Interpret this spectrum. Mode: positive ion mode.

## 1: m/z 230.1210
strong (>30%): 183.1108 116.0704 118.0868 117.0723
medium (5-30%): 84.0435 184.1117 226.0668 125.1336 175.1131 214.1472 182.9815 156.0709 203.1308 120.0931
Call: Composition C10H17N2O4+; not identified further. What was isolated is the M+1 isotope of that ion. Elutes at 1.6 min.

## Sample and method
Species: Homo sapiens
Acquired on: maXis
Preparation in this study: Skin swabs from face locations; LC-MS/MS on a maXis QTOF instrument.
This injection: material: facial skin swab; time: day 1, 8 hours after first use; treatment: Colgate facial cleanser
Dataset: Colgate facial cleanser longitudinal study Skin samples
